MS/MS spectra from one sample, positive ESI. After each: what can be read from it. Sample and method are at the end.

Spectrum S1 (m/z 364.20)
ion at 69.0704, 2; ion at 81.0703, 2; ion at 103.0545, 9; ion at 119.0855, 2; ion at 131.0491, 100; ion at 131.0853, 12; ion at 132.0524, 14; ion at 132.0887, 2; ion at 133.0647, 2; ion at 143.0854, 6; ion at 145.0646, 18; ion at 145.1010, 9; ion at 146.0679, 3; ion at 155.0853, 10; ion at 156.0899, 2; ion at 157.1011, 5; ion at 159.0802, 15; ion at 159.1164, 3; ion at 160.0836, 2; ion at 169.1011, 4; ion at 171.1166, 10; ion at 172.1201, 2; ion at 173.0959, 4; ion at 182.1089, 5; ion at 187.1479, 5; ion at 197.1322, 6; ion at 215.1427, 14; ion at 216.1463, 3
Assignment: Low-mass fragments fit 171.1166 C13H15+, 157.1011 C12H13+, 155.0853 C12H11+, 145.1010 C11H13+, 143.0854 C11H11+, 131.0853 C10H11+, 103.0545 C8H7+. No confident formula. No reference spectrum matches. Elutes at 5.3 min.

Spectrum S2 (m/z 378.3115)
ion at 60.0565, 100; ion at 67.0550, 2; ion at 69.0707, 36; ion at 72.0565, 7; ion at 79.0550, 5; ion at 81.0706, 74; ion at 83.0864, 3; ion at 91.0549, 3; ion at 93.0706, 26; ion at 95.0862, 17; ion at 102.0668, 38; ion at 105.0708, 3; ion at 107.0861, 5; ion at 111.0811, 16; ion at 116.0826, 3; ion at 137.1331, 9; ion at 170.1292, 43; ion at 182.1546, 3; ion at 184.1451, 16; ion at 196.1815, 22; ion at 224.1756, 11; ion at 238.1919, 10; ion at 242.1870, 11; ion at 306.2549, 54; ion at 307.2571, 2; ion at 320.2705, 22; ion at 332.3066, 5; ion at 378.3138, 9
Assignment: Low-mass fragments fit 137.1331 C10H17+, 111.0811 C7H11O+, 107.0861 C8H11+, 95.0862 C7H11+, 93.0706 C7H9+, 81.0706 C6H9+, 69.0707 C5H9+. No confident formula. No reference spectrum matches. Elutes at 5.4 min.

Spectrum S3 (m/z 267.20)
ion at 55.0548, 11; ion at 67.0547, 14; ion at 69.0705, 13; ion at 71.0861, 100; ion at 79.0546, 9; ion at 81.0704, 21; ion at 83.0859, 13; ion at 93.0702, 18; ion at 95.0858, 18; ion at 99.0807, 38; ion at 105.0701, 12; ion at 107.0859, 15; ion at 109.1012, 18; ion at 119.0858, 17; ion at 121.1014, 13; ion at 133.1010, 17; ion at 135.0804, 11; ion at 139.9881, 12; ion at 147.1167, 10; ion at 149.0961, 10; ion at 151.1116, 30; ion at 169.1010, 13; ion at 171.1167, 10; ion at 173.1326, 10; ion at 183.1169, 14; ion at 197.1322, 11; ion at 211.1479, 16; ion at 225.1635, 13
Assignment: Low-mass fragments fit 67.0547 C5H7+, 55.0548 C4H7+. No confident formula. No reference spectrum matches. Elutes at 5.2 min.

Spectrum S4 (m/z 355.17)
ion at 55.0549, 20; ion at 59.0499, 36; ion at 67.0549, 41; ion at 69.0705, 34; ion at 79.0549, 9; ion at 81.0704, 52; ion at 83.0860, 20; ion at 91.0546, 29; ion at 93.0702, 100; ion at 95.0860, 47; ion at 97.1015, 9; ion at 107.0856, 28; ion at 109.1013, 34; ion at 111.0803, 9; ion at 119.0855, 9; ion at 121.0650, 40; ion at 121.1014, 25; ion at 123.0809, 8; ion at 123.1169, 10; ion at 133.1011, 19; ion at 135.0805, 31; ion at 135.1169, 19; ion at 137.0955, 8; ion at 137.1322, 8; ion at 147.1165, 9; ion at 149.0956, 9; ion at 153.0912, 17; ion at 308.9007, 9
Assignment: Low-mass fragments fit 137.1322 C10H17+, 123.0809 C8H11O+, 119.0855 C9H11+, 109.1013 C8H13+, 107.0856 C8H11+, 97.1015 C7H13+, 95.0860 C7H11+, 93.0702 C7H9+, 91.0546 C7H7+, 83.0860 C6H11+, 81.0704 C6H9+, 79.0549 C6H7+, 69.0705 C5H9+, 67.0549 C5H7+, 59.0499 C3H7O+, 55.0549 C4H7+. Commonly read as 91.0546 (benzyl or tropylium), though other structures fit. No confident formula. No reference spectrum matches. Elutes at 5.3 min.

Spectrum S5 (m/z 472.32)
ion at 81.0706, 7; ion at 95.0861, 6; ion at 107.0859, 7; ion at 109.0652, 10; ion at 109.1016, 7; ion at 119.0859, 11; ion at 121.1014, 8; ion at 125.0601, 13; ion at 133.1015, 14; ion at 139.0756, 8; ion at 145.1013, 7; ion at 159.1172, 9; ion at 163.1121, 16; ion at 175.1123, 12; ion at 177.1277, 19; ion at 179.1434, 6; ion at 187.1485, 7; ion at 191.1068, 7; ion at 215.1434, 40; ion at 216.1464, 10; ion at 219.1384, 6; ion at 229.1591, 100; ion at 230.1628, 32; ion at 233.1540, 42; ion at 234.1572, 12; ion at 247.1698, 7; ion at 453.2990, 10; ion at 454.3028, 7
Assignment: Low-mass fragments fit 163.1121 C11H15O+, 159.1172 C12H15+, 145.1013 C11H13+, 125.0601 C7H9O2+, 119.0859 C9H11+, 109.1016 C8H13+, 109.0652 C7H9O+, 107.0859 C8H11+, 95.0861 C7H11+, 81.0706 C6H9+. No confident formula. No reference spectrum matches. Elutes at 5.5 min.

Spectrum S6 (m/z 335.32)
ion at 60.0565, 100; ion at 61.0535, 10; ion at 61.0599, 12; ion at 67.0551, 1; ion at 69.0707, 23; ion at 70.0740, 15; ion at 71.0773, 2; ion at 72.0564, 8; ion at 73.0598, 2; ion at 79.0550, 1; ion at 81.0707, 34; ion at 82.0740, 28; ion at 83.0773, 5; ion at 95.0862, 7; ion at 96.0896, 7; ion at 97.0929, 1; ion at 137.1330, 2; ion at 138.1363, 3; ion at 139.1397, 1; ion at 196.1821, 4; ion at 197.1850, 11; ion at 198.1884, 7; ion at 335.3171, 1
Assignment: Low-mass fragments fit 95.0862 C7H11+, 81.0707 C6H9+, 69.0707 C5H9+. No confident formula. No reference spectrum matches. Elutes at 5.4 min.

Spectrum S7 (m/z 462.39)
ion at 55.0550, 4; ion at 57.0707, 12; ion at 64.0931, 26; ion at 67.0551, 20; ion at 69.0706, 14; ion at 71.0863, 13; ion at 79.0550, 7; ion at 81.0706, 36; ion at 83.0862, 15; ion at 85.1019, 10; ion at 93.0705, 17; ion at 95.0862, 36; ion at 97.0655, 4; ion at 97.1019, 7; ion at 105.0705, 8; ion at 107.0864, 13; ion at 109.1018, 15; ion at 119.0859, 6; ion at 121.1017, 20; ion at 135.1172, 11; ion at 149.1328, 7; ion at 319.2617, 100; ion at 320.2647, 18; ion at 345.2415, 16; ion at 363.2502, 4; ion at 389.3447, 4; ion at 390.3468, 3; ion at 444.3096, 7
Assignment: Low-mass fragments fit 149.1328 C11H17+, 119.0859 C9H11+, 109.1018 C8H13+, 107.0864 C8H11+, 105.0705 C8H9+, 97.1019 C7H13+, 95.0862 C7H11+, 93.0705 C7H9+, 85.1019 C6H13+, 83.0862 C6H11+, 81.0706 C6H9+, 79.0550 C6H7+, 71.0863 C5H11+, 69.0706 C5H9+, 67.0551 C5H7+, 57.0707 C4H9+. No confident formula. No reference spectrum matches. Elutes at 5.4 min.

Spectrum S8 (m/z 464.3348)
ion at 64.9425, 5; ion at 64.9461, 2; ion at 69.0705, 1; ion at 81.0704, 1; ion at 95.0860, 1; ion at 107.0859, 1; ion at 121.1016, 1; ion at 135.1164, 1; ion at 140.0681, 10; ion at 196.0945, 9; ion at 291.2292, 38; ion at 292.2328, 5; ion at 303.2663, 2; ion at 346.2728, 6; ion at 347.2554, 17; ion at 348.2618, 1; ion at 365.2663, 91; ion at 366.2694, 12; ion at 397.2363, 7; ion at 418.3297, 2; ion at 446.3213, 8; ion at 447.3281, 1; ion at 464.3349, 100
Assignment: No confident formula. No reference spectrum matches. Elutes at 5.6 min.

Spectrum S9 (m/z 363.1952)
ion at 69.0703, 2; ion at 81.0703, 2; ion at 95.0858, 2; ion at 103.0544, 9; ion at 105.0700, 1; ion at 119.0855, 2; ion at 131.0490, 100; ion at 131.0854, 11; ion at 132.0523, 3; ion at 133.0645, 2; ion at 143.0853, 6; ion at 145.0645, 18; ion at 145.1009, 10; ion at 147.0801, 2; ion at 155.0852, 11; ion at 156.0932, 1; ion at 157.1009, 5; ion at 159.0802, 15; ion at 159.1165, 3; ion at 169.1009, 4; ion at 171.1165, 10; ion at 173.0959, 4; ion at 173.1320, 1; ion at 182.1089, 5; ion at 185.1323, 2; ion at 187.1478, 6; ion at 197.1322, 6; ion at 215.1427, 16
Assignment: Low-mass fragments fit 171.1165 C13H15+, 157.1009 C12H13+, 155.0852 C12H11+, 145.1009 C11H13+, 143.0853 C11H11+, 131.0854 C10H11+, 103.0544 C8H7+. No confident formula. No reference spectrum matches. Elutes at 5.3 min.

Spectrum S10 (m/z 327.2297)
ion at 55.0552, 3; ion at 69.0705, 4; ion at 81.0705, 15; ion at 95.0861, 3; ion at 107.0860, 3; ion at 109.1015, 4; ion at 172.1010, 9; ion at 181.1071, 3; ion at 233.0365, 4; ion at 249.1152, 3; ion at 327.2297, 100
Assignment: Low-mass fragments fit 109.1015 C8H13+, 107.0860 C8H11+, 95.0861 C7H11+, 81.0705 C6H9+, 69.0705 C5H9+, 55.0552 C4H7+. No confident formula. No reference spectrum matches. Elutes at 5.6 min.

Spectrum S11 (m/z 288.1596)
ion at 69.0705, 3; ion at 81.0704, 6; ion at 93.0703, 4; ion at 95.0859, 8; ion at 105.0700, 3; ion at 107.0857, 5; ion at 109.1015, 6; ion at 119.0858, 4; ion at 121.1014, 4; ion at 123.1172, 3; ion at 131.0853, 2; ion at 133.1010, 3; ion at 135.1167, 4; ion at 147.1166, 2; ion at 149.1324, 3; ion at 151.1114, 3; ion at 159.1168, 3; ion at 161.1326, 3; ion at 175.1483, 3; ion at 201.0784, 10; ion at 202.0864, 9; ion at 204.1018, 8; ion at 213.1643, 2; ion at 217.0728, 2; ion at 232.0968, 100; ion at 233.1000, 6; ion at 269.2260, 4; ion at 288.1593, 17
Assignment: Low-mass fragments fit 109.1015 C8H13+, 107.0857 C8H11+, 95.0859 C7H11+, 81.0704 C6H9+. No confident formula. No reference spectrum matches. Elutes at 5.3 min.

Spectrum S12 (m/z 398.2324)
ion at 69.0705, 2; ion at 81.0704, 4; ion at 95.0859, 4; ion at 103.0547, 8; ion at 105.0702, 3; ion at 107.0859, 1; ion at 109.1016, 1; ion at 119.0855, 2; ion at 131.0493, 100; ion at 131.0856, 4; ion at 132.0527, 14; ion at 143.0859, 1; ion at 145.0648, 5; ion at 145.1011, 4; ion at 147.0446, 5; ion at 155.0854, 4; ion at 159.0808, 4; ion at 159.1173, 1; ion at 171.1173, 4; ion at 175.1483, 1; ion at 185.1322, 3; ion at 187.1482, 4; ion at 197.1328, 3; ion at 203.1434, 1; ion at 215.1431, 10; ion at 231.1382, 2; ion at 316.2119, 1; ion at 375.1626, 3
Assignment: Low-mass fragments fit 103.0547 C8H7+. No confident formula. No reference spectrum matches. Elutes at 5.3 min.

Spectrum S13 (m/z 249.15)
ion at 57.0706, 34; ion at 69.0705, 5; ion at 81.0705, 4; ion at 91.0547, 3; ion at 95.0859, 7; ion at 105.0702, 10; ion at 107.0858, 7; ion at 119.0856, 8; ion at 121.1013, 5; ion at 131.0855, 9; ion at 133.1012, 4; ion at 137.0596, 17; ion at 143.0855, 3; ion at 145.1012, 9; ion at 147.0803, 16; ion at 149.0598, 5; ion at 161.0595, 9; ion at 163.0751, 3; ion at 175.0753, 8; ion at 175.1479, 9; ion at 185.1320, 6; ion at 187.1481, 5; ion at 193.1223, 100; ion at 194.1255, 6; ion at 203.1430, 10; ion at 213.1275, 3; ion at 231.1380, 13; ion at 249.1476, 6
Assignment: Low-mass fragments fit 145.1012 C11H13+, 131.0855 C10H11+, 119.0856 C9H11+, 107.0858 C8H11+, 105.0702 C8H9+, 95.0859 C7H11+, 69.0705 C5H9+, 57.0706 C4H9+. No confident formula. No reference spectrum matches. Elutes at 5.6 min.

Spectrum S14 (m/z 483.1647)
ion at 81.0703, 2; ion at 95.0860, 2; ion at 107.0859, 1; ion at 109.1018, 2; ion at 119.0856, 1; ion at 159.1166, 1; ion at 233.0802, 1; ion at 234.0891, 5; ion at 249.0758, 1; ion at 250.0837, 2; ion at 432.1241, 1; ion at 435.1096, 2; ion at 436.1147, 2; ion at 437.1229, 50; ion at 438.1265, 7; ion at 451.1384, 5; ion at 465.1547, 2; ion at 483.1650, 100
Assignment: No confident formula. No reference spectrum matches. Elutes at 5.2 min.

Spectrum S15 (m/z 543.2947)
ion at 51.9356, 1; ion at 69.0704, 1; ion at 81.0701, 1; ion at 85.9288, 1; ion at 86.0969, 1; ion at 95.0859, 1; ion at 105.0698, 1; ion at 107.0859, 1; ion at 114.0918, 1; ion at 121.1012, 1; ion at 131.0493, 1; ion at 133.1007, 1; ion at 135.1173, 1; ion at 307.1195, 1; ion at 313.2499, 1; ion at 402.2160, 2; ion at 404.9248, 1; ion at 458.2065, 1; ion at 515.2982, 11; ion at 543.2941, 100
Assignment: Low-mass fragments fit 114.0918 C6H12NO+, 107.0859 C8H11+, 105.0698 C8H9+, 95.0859 C7H11+, 86.0969 C5H12N+, 81.0701 C6H9+, 69.0704 C5H9+. No confident formula. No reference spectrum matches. Elutes at 5.7 min.

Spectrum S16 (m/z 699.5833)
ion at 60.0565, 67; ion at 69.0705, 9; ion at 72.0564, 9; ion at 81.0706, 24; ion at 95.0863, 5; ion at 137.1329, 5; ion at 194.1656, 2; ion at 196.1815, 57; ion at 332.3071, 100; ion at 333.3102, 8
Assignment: Low-mass fragments fit 81.0706 C6H9+, 69.0705 C5H9+. No confident formula. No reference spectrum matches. Elutes at 5.4 min.

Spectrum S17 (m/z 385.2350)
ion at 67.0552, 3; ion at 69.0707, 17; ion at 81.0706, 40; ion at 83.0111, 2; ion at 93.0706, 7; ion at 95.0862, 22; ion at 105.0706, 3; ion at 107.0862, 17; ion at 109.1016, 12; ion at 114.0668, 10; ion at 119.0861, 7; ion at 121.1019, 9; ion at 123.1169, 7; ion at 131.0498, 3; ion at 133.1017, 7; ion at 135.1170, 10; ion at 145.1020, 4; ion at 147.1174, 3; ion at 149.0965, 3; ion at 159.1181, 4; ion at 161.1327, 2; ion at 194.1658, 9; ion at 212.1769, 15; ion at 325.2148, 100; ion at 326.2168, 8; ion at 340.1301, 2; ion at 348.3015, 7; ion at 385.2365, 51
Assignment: Low-mass fragments fit 119.0861 C9H11+, 109.1016 C8H13+, 107.0862 C8H11+, 95.0862 C7H11+, 93.0706 C7H9+, 81.0706 C6H9+, 69.0707 C5H9+. No confident formula. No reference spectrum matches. Elutes at 5.4 min.

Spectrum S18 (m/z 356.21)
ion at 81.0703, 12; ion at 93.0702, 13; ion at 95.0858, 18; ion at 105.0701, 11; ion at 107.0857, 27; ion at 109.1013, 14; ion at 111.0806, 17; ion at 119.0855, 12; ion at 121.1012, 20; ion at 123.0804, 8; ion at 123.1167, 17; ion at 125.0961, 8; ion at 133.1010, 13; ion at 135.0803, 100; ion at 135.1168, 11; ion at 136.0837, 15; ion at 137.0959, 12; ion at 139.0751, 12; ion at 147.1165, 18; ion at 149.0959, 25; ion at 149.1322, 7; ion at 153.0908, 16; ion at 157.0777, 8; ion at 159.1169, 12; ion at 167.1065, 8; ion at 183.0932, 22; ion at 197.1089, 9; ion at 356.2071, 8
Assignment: Low-mass fragments fit 159.1169 C12H15+, 149.1322 C11H17+, 119.0855 C9H11+, 109.1013 C8H13+, 107.0857 C8H11+, 105.0701 C8H9+, 95.0858 C7H11+, 93.0702 C7H9+, 81.0703 C6H9+. No confident formula. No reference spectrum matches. Elutes at 5.2 min.

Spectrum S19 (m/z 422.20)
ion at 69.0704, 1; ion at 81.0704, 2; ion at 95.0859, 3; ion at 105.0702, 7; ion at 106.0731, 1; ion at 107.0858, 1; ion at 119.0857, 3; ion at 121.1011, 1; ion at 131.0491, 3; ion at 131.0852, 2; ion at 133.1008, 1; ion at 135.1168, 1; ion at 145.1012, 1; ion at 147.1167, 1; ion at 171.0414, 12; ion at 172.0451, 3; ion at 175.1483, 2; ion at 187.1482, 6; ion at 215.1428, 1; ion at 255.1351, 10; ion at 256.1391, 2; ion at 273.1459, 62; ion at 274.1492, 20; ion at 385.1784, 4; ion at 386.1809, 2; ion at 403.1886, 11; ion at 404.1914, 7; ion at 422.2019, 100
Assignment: Ion C24H30NaO5+, likely [M+Na]+ of C24H30O5; structure open. What was isolated is the M+1 isotope of that ion. Confidence 0.70. Elutes at 5.3 min.

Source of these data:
Organism: Euphorbiaceae
MS platform: Q-Exactive Plus
Preparation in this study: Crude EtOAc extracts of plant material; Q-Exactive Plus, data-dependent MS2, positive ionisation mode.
This injection: method: Q-Exactive Plus, ddMS2, positive mode; material: plant crude extract; extract: ethyl acetate; setting: New Caledonia
Data set: New Caledonian Euphorbiaceae part1
